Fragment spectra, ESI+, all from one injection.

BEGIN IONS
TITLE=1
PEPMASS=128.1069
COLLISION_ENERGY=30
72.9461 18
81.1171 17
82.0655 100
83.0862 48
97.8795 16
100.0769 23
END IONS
Neutral losses: C2H4 to 100.0769, CH3NO to 83.0862, C2H6O to 82.0655. Likely formula C7H13NO ([M+H]+, ion C7H14NO+). A better scan would help confirm this. (p = 0.80). tR 3.5 min.
Possible structures for C7H13NO [M+H]+ (probability): N-Cyclohexylformamide, O=CNC1CCCCC1 (10%); something else (90%)

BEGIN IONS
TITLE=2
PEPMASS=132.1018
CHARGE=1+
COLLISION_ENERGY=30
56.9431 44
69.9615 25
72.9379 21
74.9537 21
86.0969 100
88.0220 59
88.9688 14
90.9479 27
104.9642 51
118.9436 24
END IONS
Neutral losses: CH2O2 to 86.0969. Composition C6H14NO2+; not identified further. Much of the strong signal is not assigned to this ion. tR 3.5 min.

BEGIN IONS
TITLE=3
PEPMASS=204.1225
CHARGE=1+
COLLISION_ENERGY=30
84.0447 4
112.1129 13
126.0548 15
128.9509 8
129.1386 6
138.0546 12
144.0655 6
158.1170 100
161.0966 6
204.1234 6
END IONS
Neutral losses: CH2O2 to 158.1170. Composition C9H18NO4+; not identified further. A better scan would help confirm this. tR 3.5 min.

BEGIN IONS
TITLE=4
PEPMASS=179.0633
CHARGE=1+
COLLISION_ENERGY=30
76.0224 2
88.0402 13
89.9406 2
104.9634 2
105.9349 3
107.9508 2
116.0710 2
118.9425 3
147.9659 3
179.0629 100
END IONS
Reads as inorganic or metal-containing ion. A better scan would help confirm this. (p = 0.78). tR 3.5 min.

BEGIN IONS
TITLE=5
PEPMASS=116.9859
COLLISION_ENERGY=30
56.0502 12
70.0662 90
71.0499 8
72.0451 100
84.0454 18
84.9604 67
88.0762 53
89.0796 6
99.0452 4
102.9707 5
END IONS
Neutral losses: CH4O to 84.9604. No formula scored well. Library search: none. tR 3.5 min.

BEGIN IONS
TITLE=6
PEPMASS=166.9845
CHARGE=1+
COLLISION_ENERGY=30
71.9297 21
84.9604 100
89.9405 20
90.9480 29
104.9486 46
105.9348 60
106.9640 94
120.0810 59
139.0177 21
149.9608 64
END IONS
Reads as inorganic or metal-containing ion. (p = 0.80). tR 3.5 min.

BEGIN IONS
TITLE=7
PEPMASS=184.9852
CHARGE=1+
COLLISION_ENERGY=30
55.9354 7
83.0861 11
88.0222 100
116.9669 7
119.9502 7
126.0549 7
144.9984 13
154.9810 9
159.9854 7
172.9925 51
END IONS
No formula scored well. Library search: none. tR 3.6 min.

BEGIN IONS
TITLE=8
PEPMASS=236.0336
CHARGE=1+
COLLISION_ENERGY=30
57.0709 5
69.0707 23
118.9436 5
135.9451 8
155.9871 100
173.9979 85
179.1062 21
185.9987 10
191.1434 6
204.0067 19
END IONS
Reads as iron adduct ion (FeC8H15NO2Na+). (p = 0.57). tR 3.6 min.

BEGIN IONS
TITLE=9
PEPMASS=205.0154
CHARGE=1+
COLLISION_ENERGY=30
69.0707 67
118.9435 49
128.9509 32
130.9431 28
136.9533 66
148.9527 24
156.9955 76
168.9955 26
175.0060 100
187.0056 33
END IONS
Reads as iron adduct ion (FeC6H13O4+). (p = 0.95). tR 3.6 min.

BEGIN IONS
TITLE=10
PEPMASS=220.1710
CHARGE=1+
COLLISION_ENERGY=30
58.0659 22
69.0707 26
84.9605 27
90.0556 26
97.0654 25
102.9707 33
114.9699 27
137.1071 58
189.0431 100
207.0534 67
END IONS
Low-mass fragments fit 97.0654 C6H9O+, 69.0707 C5H9+, 58.0659 C3H8N+. No formula scored well. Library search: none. tR 3.6 min.

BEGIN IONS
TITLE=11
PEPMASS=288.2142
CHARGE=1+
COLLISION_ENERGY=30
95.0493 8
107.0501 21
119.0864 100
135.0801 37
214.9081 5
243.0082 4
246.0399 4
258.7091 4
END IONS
No formula scored well. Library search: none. tR 3.6 min.

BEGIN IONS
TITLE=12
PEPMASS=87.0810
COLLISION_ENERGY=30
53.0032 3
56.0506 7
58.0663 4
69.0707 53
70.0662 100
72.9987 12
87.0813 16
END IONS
Neutral losses: H2O to 69.0707. Low-mass fragments fit 69.0707 C5H9+. No formula scored well. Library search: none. tR 3.6 min.

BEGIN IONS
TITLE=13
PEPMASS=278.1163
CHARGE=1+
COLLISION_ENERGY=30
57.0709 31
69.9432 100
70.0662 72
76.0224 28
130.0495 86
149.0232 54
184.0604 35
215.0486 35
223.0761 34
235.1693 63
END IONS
No formula scored well. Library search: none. tR 3.7 min.

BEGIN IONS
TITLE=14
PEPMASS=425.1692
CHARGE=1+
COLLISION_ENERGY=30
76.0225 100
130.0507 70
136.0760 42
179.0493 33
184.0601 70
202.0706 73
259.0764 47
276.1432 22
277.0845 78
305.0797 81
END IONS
Low-mass fragments fit 136.0760 C8H10NO+, 130.0507 C5H8NO3+. Often a marker: 136.0760 (tyrosine immonium); isomers are possible. No formula scored well. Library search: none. tR 3.7 min.

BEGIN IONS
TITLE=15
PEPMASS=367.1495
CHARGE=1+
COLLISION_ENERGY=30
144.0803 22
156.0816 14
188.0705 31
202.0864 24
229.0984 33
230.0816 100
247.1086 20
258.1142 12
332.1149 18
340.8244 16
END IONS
Neutral losses: H2O + NH3 to 332.1149. Tentatively Tryptophan 2-C-mannoside, NC(Cc1c(C2OC(CO)C(O)C(O)C2O)[nH]c2ccccc12)C(=O)O (C17H22N2O7, [M+H]+). (p = 0.60). tR 3.7 min.
Possible structures for C17H22N2O7 [M+H]+ (probability): Tryptophan 2-C-mannoside, NC(Cc1c(C2OC(CO)C(O)C(O)C2O)[nH]c2ccccc12)C(=O)O (60%); O=C(O)C1Cc2c([nH]c3ccccc23)C(C(O)C(O)C(O)C(O)CO)N1 (14%); 1-beta-D-Glucopyranosyl-L-tryptophan, NC(Cc1cn(C2OC(CO)C(O)C(O)C2O)c2ccccc12)C(=O)O (4%); something else (22%)

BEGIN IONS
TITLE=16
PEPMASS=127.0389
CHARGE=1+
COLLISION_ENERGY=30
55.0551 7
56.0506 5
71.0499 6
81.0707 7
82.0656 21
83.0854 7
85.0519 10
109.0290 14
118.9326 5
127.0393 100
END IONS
Neutral losses: H2O to 109.0290. Best ion formula, uncertain: C6H7O3+. tR 3.7 min.

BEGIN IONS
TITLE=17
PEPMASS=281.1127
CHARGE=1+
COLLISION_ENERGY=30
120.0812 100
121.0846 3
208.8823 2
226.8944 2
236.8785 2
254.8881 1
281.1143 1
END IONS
Likely H-phe-asp-oh, NC(Cc1ccccc1)C(=O)NC(CC(=O)O)C(=O)O or a close isomer (C13H16N2O5, [M+H]+). Likely class: Carboxylic acids and derivatives. (p = 0.75). tR 3.7 min.
Possible structures for C13H16N2O5 [M+H]+ (probability): H-phe-asp-oh, NC(Cc1ccccc1)C(=O)NC(CC(=O)O)C(=O)O (75%); something else (25%)

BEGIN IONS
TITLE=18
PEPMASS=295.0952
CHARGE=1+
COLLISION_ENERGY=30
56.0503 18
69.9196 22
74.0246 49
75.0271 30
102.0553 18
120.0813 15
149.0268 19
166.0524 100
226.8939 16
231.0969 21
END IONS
Composition C10H19N2O6S+; not identified further. Likely class: Carboxylic acids and derivatives. A better scan would help confirm this. (p = 0.95). tR 3.7 min.

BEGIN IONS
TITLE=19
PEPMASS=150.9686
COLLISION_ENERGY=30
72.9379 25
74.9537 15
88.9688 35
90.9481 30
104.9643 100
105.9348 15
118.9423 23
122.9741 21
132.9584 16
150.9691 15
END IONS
Reads as inorganic or metal-containing ion. (p = 0.80). tR 3.7 min.

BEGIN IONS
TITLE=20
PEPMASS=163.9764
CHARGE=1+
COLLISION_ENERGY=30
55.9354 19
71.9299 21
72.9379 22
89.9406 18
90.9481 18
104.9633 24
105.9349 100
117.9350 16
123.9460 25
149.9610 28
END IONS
Reads as inorganic or metal-containing ion. (p = 0.80). tR 3.8 min.

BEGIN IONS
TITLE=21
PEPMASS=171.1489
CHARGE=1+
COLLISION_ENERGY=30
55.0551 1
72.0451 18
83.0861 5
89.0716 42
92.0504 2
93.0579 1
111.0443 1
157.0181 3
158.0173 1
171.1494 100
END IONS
Tentatively 3-Cyclohexyl-1,1-dimethylurea, CN(C)C(=O)NC1CCCCC1 (C9H18N2O, [M+H]+). (p = 0.65). tR 3.8 min.
Possible structures for C9H18N2O [M+H]+ (probability): 3-Cyclohexyl-1,1-dimethylurea, CN(C)C(=O)NC1CCCCC1 (65%); something else (35%)

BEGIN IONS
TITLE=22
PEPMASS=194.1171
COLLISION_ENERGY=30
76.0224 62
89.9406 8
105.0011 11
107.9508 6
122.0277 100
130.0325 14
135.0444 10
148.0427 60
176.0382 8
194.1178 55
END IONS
Composition C11H16NO2+; not identified further. A better scan would help confirm this. Much of the strong signal is not assigned to this ion. tR 3.8 min.

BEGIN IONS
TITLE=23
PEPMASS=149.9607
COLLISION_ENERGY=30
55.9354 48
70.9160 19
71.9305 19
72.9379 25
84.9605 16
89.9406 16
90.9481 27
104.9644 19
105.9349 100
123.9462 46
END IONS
Reads as inorganic or metal-containing ion. (p = 0.80). tR 3.8 min.

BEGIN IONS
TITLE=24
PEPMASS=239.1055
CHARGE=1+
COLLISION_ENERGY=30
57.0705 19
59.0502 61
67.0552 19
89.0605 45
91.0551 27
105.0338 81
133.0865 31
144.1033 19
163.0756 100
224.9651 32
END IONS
Best ion formula, uncertain: C16H15O2+. (p = 0.68). tR 3.8 min.

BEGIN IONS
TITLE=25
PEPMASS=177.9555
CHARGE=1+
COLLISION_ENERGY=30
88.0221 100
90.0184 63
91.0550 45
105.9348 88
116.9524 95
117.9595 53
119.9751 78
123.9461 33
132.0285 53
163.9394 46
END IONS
Reads as inorganic or metal-containing ion. (p = 0.80). tR 3.8 min.

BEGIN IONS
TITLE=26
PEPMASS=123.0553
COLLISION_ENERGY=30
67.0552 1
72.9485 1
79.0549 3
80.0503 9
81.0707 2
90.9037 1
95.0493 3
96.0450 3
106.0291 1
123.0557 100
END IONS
Neutral losses: NH3 to 106.0291, HCN to 96.0450, HNCO to 80.0503. Likely Nicotinamide, NC(=O)c1cccnc1 or a close isomer (C6H6N2O, [M+H]+). Likely class: Pyridines and derivatives. (p = 0.72). tR 3.8 min.
Possible structures for C6H6N2O [M+H]+ (probability): Nicotinamide, NC(=O)c1cccnc1 (43%); Isonicotinamide, NC(=O)c1ccncc1 (5%); something else (52%)

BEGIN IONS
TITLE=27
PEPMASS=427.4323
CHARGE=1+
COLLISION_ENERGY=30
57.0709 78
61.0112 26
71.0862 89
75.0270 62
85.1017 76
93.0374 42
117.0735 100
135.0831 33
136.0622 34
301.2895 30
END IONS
Low-mass fragments fit 136.0622 C5H6N5+, 85.1017 C6H13+, 71.0862 C5H11+. Often a marker: 136.0622 (protonated adenine); isomers are possible. No formula scored well. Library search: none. tR 3.8 min.

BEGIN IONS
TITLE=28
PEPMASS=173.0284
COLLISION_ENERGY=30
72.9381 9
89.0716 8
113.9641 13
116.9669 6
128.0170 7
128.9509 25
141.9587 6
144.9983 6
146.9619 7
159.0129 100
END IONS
Reads as inorganic or metal-containing ion. (p = 0.80). tR 3.8 min.

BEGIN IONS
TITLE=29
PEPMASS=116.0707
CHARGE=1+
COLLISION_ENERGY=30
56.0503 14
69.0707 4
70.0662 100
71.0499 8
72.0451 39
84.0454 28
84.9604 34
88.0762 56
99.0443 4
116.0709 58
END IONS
Neutral losses: CO to 88.0762, CH4O to 84.0454, CH2O2 to 70.0662, C2H4O2 to 56.0503. Likely formula C5H9NO2 ([M+H]+, ion C5H10NO2+). (p = 0.77). tR 3.8 min.

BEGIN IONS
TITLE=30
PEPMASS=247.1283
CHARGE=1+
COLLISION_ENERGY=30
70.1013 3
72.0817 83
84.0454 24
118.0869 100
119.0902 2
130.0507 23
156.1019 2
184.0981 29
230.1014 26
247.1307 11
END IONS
Neutral losses: C5H7NO3 to 118.0869. Likely gamma-glutamylvaline, CC(C)C(NC(=O)CCC(N)C(=O)O)C(=O)O (C10H18N2O5, [M+H]+). (p = 0.70). tR 3.8 min.
Possible structures for C10H18N2O5 [M+H]+ (probability): gamma-glutamylvaline, CC(C)C(NC(=O)CCC(N)C(=O)O)C(=O)O (70%); 2-amino-5-[[(1S)-1-carboxybutyl]amino]-5-oxopentanoic acid, CCCC(NC(=O)CCC(N)C(=O)O)C(=O)O (4%); something else (26%)

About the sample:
Organism: Homo sapiens
Mass spectrometer: Agilent 6545 QTOF
Genotype: control (empty vector)
Extract: 80% methanol
Material: breast cancer cells
Strain: MDA-MB-231
Run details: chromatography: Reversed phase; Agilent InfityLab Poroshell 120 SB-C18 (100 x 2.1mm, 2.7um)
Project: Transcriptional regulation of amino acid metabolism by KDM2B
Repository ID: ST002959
